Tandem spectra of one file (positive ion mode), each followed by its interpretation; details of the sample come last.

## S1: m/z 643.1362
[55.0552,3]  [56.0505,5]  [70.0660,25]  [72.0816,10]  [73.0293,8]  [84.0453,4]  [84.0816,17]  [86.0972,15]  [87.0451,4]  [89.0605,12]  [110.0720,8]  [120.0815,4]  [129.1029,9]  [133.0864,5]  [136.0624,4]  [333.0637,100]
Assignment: Fragments with one fitting formula: 129.1029 C6H13N2O+, 110.0720 C5H8N3+, 89.0605 C4H9O2+, 86.0972 C5H12N+, 84.0816 C5H10N+, 73.0293 C3H5O2+, 72.0816 C4H10N+, 70.0660 C4H8N+, 56.0505 C3H6N+. Formula: undetermined. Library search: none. It comes off at 2.5 min.

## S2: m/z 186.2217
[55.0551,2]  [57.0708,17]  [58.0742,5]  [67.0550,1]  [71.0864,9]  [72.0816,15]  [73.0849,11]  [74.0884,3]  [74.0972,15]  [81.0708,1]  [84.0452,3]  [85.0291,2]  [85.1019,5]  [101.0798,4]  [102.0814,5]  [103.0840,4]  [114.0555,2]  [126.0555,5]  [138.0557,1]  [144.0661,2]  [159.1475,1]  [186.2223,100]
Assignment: Tentative composition C12H28N+. Likely class: Organonitrogen compounds. (p = 0.79). It comes off at 2.6 min.
Fragment ions: m/z 186.2223 C12H28N+ precursor | m/z 85.1019 C6H13+ | m/z 74.0972 C4H12N+ | m/z 72.0816 C4H10N+ | m/z 71.0864 C5H11+ | m/z 57.0708 C4H9+ | m/z 55.0551 C4H7+

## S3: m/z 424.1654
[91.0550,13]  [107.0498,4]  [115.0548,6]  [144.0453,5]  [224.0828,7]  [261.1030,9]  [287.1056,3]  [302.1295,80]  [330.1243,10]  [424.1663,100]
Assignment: [M+H]+ of C26H21N3O3, probably coelenterazine, Oc1ccc(Cc2nc3c(Cc4ccccc4)nc(-c4ccc(O)cc4)cn3c2O)cc1. Likely class: Imidazopyrazines. (p = 0.80). It comes off at 2.6 min.
Fragment ions: m/z 424.1663 C26H22N3O3+ precursor | m/z 330.1243 C20H16N3O2+ loss of C6H6O | m/z 302.1295 C19H16N3O+ | m/z 261.1030 C17H13N2O+ | m/z 224.0828 C13H10N3O+ | m/z 144.0453 C9H6NO+ | m/z 115.0548 C9H7+ | m/z 107.0498 C7H7O+ hydroxybenzyl | m/z 91.0550 C7H7+ benzyl/tropylium
Chance of each structure for C26H21N3O3 [M+H]+: coelenterazine, Oc1ccc(Cc2nc3c(Cc4ccccc4)nc(-c4ccc(O)cc4)cn3c2O)cc1 (80%) | other (20%)

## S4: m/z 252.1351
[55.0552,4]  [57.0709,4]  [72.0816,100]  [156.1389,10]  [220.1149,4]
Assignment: Fragments with one fitting formula: 72.0816 C4H10N+. Tentative formulas, best first: C10H23NO4P+ (87% of fragment height). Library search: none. It comes off at 2.6 min.

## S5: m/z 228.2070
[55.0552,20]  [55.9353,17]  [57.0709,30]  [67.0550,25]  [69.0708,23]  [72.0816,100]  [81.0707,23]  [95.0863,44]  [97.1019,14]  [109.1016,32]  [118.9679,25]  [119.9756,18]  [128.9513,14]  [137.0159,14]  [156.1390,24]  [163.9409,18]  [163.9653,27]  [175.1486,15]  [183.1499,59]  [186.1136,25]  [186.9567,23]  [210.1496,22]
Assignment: Ion formula C12H26N3O+; adduct and structure open. This scan alone may not settle the call. (p = 0.94). It comes off at 2.6 min.
Fragment ions: m/z 183.1499 C10H19N2O+ loss of C2H7N | m/z 156.1390 C9H18NO+ loss of C3H8N2 | m/z 109.1016 C8H13+ | m/z 97.1019 C7H13+ | m/z 95.0863 C7H11+ | m/z 81.0707 C6H9+ | m/z 72.0816 C4H10N+ | m/z 69.0708 C5H9+ | m/z 67.0550 C5H7+ | m/z 57.0709 C4H9+ | m/z 55.0552 C4H7+

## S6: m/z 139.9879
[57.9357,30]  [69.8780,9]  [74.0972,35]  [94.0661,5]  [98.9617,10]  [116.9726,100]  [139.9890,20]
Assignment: Reads as inorganic or metal-containing ion. (p = 0.80). It comes off at 2.6 min.

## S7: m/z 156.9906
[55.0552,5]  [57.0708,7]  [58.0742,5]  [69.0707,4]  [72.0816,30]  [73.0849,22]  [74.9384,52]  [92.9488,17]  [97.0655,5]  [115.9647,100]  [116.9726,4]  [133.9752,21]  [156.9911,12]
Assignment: Reads as inorganic or metal-containing ion. (p = 0.80). It comes off at 2.6 min.

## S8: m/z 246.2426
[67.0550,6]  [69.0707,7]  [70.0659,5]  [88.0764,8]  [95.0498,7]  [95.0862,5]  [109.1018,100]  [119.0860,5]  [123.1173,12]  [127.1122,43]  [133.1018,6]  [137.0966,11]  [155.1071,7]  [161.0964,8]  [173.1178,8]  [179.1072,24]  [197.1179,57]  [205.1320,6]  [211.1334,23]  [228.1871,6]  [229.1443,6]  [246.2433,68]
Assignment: Likely formula C14H28O2 ([M+NH4]+, ion C14H32NO2+). (p = 0.80). It comes off at 2.6 min.
Fragment ions: m/z 246.2433 C14H32NO2+ precursor | m/z 127.1122 C8H15O+ | m/z 123.1173 C9H15+ | m/z 109.1018 C8H13+ | m/z 95.0862 C7H11+ | m/z 69.0707 C5H9+ | m/z 67.0550 C5H7+
Chance of each structure: Myristic acid, CCCCCCCCCCCCCC(=O)O as [M+NH4]+ (30%) | 2-[decyl(2-hydroxyethyl)amino]ethanol, CCCCCCCCCCN(CCO)CCO as [M+H]+ (8%) | methyl 6,10-dimethylundecanoate, COC(=O)CCCCC(C)CCCC(C)C as [M+NH4]+ (3%) | other (59%)

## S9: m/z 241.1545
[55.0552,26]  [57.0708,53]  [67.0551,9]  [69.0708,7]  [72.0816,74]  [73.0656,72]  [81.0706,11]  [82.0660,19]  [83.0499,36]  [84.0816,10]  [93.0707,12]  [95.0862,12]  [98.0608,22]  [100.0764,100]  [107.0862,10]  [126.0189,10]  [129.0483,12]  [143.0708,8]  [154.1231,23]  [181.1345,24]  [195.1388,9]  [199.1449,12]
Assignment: Tentative composition C12H21N2O3+. (p = 0.88). It comes off at 2.6 min.
Fragment ions: m/z 199.1449 C10H19N2O2+ loss of C2H2O | m/z 181.1345 C10H17N2O+ loss of C2H4O2 | m/z 154.1231 C9H16NO+ loss of C3H5NO2 | m/z 143.0708 C7H11O3+ loss of C5H10N2 | m/z 126.0189 C5H4NO3+ | m/z 107.0862 C8H11+ | m/z 100.0764 C5H10NO+ | m/z 98.0608 C5H8NO+ | m/z 95.0862 C7H11+ | m/z 93.0707 C7H9+ | m/z 84.0816 C5H10N+ | m/z 83.0499 C5H7O+ | m/z 82.0660 C5H8N+ | m/z 81.0706 C6H9+ | m/z 73.0656 C4H9O+ | m/z 72.0816 C4H10N+ | m/z 69.0708 C5H9+ | m/z 67.0551 C5H7+ | m/z 57.0708 C4H9+ | m/z 55.0552 C4H7+

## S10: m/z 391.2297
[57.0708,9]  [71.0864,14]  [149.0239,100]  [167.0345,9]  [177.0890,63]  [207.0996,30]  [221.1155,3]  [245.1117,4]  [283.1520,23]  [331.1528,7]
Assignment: [M+H]+ of C15H30N6O6, probably Hexa(methoxymethyl)melamine, COCN(COC)c1nc(N(COC)COC)nc(N(COC)COC)n1. Likely class: Organonitrogen compounds. (p = 0.76). It comes off at 2.6 min.
Fragment ions: m/z 167.0345 C8H7O4+ | m/z 149.0239 C8H5O3+ | m/z 71.0864 C5H11+ | m/z 57.0708 C4H9+
Chance of each structure for C15H30N6O6 [M+H]+: Hexa(methoxymethyl)melamine, COCN(COC)c1nc(N(COC)COC)nc(N(COC)COC)n1 (76%) | other (24%)

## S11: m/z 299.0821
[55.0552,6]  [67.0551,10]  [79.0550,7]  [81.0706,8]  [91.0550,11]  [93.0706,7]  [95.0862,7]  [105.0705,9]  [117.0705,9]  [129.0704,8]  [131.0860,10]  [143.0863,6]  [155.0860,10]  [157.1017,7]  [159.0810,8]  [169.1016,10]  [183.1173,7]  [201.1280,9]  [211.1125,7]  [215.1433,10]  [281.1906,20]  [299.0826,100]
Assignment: Fragments with one fitting formula: 169.1016 C13H13+, 157.1017 C12H13+, 155.0860 C12H11+, 143.0863 C11H11+, 131.0860 C10H11+, 129.0704 C10H9+, 117.0705 C9H9+, 105.0705 C8H9+, 95.0862 C7H11+, 93.0706 C7H9+, 91.0550 C7H7+, 81.0706 C6H9+, 79.0550 C6H7+, 67.0551 C5H7+, 55.0552 C4H7+. Formula: undetermined. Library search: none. It comes off at 2.6 min.

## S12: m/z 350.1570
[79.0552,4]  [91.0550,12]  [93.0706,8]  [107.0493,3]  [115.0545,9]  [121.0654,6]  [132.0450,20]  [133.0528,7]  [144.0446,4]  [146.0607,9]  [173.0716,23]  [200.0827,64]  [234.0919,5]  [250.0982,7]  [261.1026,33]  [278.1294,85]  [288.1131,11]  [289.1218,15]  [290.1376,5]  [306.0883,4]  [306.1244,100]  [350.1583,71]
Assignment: Fragments with one fitting formula: 121.0654 C8H9O+, 115.0545 C9H7+, 93.0706 C7H9+, 91.0550 C7H7+. Formula: undetermined. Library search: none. It comes off at 2.6 min.

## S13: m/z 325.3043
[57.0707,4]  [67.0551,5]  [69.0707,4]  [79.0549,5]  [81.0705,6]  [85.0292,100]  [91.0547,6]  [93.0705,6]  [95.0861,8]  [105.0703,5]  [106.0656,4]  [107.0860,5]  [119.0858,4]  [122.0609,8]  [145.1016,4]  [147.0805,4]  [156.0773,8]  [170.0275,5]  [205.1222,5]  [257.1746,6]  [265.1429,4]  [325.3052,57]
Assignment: Fragments with one fitting formula: 122.0609 C7H8NO+, 105.0703 C8H9+, 95.0861 C7H11+, 93.0705 C7H9+, 91.0547 C7H7+, 85.0292 C4H5O2+, 81.0705 C6H9+. Formula: undetermined. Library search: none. It comes off at 2.7 min.

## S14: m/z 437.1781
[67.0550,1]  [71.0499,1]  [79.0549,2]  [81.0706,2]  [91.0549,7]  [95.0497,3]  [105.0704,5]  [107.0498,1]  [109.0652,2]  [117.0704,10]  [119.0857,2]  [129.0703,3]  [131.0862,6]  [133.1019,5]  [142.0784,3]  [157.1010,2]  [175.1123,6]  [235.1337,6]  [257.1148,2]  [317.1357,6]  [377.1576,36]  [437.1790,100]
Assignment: Likely formula C20H30O9 ([M+Na]+, ion C20H30NaO9+). Likely class: Carboxylic acids and derivatives. (p = 0.99). It comes off at 2.7 min.
Fragment ions: m/z 437.1790 C20H30NaO9+ precursor | m/z 235.1337 C14H19O3+ | m/z 175.1123 C12H15O+ | m/z 133.1019 C10H13+ | m/z 131.0862 C10H11+ | m/z 129.0703 C10H9+ | m/z 119.0857 C9H11+ | m/z 117.0704 C9H9+ | m/z 109.0652 C7H9O+ | m/z 105.0704 C8H9+ | m/z 95.0497 C6H7O+ | m/z 91.0549 C7H7+ | m/z 81.0706 C6H9+ | m/z 79.0549 C6H7+ | m/z 67.0550 C5H7+

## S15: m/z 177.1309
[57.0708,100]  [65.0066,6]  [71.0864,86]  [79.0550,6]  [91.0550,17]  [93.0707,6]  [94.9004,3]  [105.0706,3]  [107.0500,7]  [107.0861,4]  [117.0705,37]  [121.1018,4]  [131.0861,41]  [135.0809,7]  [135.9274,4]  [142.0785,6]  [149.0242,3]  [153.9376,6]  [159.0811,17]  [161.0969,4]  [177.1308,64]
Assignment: Likely formula C9H20OS ([M+H]+, ion C9H21OS+). (p = 0.90). It comes off at 2.7 min.
Fragment ions: m/z 177.1308 C9H21OS+ precursor | m/z 71.0864 C5H11+ | m/z 65.0066 CH5OS+ | m/z 57.0708 C4H9+

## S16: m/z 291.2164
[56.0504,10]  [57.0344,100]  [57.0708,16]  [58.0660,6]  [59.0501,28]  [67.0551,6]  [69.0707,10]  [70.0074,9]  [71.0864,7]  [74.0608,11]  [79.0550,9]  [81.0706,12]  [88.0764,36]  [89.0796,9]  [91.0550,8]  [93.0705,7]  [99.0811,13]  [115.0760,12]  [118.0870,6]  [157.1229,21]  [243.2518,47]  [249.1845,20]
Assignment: Likely formula C15H30O5 ([M+H]+, ion C15H31O5+). This scan alone may not settle the call. (p = 0.78). It comes off at 2.7 min.
Fragment ions: m/z 157.1229 C9H17O2+ | m/z 115.0760 C6H11O2+ | m/z 99.0811 C6H11O+ | m/z 93.0705 C7H9+ | m/z 91.0550 C7H7+ | m/z 81.0706 C6H9+ | m/z 79.0550 C6H7+ | m/z 71.0864 C5H11+ | m/z 69.0707 C5H9+ | m/z 67.0551 C5H7+ | m/z 59.0501 C3H7O+ | m/z 57.0708 C4H9+ | m/z 57.0344 C3H5O+
Chance of each structure for C15H30O5 [M+H]+: C=CCOCC(C)OCC(C)OCC(C)OCC(C)O (34%) | 2-[2-[2-(2-prop-2-enoxypropoxy)propoxy]propoxy]propan-1-ol, C=CCOC(C)COC(C)COC(C)COC(C)CO (21%) | C=CCOCC(CC)(CO)COCC(CC)(CO)CO (3%) | other (42%)

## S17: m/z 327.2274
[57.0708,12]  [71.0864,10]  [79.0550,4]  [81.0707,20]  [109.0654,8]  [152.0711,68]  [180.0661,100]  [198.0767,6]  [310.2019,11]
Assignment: Likely formula C17H27NO4 ([M+NH4]+, ion C17H31N2O4+). (p = 0.84). It comes off at 2.7 min.
Fragment ions: m/z 310.2019 C17H28NO4+ loss of NH3 | m/z 198.0767 C9H12NO4+ | m/z 152.0711 C8H10NO2+ | m/z 109.0654 C7H9O+ | m/z 81.0707 C6H9+ | m/z 79.0550 C6H7+ | m/z 71.0864 C5H11+ | m/z 57.0708 C4H9+

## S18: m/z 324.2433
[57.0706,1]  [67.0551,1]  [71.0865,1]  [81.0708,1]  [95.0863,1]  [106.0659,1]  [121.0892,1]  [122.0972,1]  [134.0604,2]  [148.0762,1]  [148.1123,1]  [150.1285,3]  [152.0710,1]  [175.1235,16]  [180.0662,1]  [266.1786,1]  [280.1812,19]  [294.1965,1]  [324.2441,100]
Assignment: Ion formula C21H30N3+; adduct and structure open. It comes off at 2.8 min.

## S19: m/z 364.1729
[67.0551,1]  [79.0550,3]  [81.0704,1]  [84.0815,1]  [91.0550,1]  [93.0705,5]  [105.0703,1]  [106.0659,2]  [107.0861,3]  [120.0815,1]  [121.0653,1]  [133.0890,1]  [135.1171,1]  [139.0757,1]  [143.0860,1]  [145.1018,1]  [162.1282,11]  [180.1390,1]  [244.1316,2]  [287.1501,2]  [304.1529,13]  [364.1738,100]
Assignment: Likely formula C17H27NO6 ([M+Na]+, ion C17H27NNaO6+). (p = 0.75). It comes off at 2.8 min.
Fragment ions: m/z 364.1738 C17H27NNaO6+ precursor | m/z 304.1529 C15H23NNaO4+ loss of C2H4O2 | m/z 287.1501 C14H23O6+ loss of C3H4NNa | m/z 244.1316 C13H19NNaO2+ | m/z 180.1390 C11H18NO+ | m/z 162.1282 C11H16N+ | m/z 145.1018 C11H13+ | m/z 143.0860 C11H11+ | m/z 139.0757 C8H11O2+ | m/z 135.1171 C10H15+ | m/z 121.0653 C8H9O+ | m/z 120.0815 C8H10N+ | m/z 107.0861 C8H11+ | m/z 106.0659 C7H8N+ | m/z 105.0703 C8H9+ | m/z 93.0705 C7H9+ | m/z 91.0550 C7H7+ | m/z 84.0815 C5H10N+ | m/z 81.0704 C6H9+ | m/z 79.0550 C6H7+ | m/z 67.0551 C5H7+

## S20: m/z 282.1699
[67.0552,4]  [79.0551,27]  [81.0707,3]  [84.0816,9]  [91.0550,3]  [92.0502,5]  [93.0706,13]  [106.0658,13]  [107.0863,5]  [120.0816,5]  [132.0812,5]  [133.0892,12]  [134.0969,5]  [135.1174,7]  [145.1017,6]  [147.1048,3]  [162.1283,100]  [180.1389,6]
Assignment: Likely formula C15H23NO4 ([M+H]+, ion C15H24NO4+). Likely class: Carboxylic acids and derivatives. (p = 0.85). It comes off at 2.8 min.
Fragment ions: m/z 180.1389 C11H18NO+ | m/z 162.1283 C11H16N+ | m/z 145.1017 C11H13+ | m/z 135.1174 C10H15+ | m/z 134.0969 C9H12N+ | m/z 133.0892 C9H11N+• | m/z 132.0812 C9H10N+ | m/z 120.0816 C8H10N+ | m/z 107.0863 C8H11+ | m/z 106.0658 C7H8N+ | m/z 93.0706 C7H9+ | m/z 92.0502 C6H6N+ | m/z 84.0816 C5H10N+ | m/z 79.0551 C6H7+

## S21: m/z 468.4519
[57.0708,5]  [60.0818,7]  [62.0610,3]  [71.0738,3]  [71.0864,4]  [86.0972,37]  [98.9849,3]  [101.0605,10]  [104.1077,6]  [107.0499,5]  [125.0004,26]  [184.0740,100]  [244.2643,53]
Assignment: Fragments with one fitting formula: 104.1077 C5H14NO+, 101.0605 C5H9O2+, 86.0972 C5H12N+, 60.0818 C3H10N+. Formula: undetermined. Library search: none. It comes off at 2.8 min.

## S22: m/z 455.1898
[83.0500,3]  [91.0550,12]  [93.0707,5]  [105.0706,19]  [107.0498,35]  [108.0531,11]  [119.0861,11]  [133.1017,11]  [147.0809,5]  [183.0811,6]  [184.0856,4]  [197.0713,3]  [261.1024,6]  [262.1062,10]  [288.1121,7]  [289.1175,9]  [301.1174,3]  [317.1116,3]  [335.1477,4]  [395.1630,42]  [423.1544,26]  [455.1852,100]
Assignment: Fragments with one fitting formula: 133.1017 C10H13+, 119.0861 C9H11+, 107.0498 C7H7O+, 105.0706 C8H9+, 93.0707 C7H9+, 91.0550 C7H7+, 83.0500 C5H7O+. Formula: undetermined. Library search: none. It comes off at 2.8 min.

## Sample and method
Species: Mus musculus
Mass spectrometer: Q Exactive Plus
Extract: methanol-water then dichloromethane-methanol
Treatment: uninfected control
Material: lung tissue
Method: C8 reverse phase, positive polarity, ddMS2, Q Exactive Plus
Latitude and longitude as deposited: 35.19 N, 97.44 W
Health: healthy
Title: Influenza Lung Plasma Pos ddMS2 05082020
